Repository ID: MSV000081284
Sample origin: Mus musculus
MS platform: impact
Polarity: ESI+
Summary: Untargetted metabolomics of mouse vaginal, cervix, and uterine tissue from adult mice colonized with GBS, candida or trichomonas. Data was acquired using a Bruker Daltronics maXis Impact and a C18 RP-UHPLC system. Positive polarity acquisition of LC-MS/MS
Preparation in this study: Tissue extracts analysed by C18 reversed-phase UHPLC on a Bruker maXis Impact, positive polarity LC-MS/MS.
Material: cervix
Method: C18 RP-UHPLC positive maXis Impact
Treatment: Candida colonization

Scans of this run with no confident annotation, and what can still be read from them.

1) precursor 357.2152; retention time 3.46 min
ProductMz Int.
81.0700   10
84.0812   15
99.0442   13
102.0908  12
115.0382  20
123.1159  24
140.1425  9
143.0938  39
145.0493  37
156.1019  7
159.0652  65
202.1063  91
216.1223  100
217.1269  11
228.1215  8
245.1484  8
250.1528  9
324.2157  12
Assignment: Low-mass fragments fit 140.1425 C9H18N+, 84.0812 C5H10N+, 81.0700 C6H9+. Possible markers: 84.0812 (lysine or pipecolate immonium). Formula candidates: C21H29N2O3+ 0.39.

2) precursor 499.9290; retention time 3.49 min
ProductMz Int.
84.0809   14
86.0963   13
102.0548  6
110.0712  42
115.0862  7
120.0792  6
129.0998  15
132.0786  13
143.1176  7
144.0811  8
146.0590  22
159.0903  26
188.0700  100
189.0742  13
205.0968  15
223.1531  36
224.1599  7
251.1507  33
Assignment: Low-mass fragments fit 115.0862 C5H11N2O+, 86.0963 C5H12N+, 84.0809 C5H10N+.

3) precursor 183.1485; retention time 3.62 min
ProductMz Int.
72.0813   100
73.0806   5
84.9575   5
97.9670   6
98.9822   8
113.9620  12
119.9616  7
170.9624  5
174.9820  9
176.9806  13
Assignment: Best ion formula, uncertain: C10H19N2O+. Estimated probability 0.80.

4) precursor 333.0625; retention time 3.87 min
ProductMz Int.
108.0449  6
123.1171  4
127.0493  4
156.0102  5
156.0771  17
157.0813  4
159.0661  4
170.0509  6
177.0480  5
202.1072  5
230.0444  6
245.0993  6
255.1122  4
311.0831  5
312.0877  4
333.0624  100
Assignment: Tentatively Sulfadimethoxine, COc1cc(NS(=O)(=O)c2ccc(N)cc2)nc(OC)n1 or a related isomer (C12H14N4O4S, [M+Na]+). Class: Benzene and substituted derivatives. A better scan would help confirm this. Estimated probability 0.59.
Possible structures for C12H14N4O4S [M+Na]+ (probability): Sulfadimethoxine, COc1cc(NS(=O)(=O)c2ccc(N)cc2)nc(OC)n1 37%; Sulfadoxine, COc1ncnc(NS(=O)(=O)c2ccc(N)cc2)c1OC 27%; sulphamoprine, COc1cc(OC)nc(NS(=O)(=O)c2ccc(N)cc2)n1 7%; something else 29%

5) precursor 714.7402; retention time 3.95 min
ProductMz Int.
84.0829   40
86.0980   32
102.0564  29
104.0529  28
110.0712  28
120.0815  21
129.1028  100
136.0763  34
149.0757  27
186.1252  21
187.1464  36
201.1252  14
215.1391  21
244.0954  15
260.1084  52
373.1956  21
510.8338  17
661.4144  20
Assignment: Low-mass fragments fit 129.1028 C6H13N2O+.

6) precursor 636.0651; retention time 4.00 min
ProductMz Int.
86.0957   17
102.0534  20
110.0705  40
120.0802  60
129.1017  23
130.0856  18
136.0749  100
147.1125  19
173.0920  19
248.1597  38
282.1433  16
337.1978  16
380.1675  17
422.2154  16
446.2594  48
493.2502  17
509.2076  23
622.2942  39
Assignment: Low-mass fragments fit 120.0802 C8H10N+, 102.0534 C4H8NO2+, 86.0957 C5H12N+. Possible markers: 120.0802 (phenylalanine immonium), 86.0957 (leucine or isoleucine immonium).

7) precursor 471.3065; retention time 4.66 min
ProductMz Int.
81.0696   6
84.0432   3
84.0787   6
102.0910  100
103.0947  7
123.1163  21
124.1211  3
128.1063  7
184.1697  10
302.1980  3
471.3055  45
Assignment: Main product ions: 184.1697 C11H22NO+, 128.1063 C7H14NO+, 123.1163 C9H15+, 102.0910 C5H12NO+. Best ion formula, uncertain: C24H43N2O7+. Estimated probability 0.80.

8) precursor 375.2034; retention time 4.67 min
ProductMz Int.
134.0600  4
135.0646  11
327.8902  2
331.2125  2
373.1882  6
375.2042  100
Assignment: Losses from the precursor: CO2 to 331.2125. Best ion formula, uncertain: C24H27N2O2+. A better scan would help confirm this.

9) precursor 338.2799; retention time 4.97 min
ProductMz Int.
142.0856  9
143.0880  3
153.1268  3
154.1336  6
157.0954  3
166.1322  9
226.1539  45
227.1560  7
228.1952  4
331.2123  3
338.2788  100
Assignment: Peaks explained: 226.1539 C11H20N3O2+, 166.1322 C9H16N3+, 154.1336 C8H16N3+, 142.0856 C7H12NO2+. Best ion formula, uncertain: C19H36N3O2+. Estimated probability 0.58.

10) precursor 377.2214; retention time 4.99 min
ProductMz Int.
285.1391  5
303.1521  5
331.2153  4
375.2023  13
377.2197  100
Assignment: Losses from the precursor: CH2O2 to 331.2153. Best ion formula, uncertain: C24H29N2O2+. A better scan would help confirm this.

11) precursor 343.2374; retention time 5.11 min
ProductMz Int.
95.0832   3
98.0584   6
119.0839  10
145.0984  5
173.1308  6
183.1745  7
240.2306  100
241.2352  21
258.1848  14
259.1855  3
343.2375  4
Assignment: Formula candidates: C21H31N2O2+ 0.18.

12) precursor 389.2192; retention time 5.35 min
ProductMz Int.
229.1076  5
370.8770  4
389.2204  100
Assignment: Best ion formula, uncertain: C23H30N2NaO2+. A better scan would help confirm this. Estimated probability 0.80.

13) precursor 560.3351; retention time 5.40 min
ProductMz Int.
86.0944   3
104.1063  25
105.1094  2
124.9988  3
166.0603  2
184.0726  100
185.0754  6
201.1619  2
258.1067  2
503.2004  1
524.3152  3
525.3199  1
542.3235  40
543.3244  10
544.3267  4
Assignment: Losses from the precursor: H2O to 542.3235. Likely the lipid LPC 20:4;O (C28H50NO8P, [M+H]+). A better scan would help confirm this. Estimated probability 0.76.

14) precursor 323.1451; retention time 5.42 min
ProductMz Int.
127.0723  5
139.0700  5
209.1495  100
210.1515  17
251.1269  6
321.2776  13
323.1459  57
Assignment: Best ion formula, uncertain: C15H24NaO6+. A better scan would help confirm this. Estimated probability 0.90.

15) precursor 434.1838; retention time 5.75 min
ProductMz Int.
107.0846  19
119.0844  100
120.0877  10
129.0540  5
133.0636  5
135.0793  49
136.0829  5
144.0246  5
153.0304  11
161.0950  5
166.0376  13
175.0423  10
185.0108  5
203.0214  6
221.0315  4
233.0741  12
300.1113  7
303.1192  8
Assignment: Unassigned.
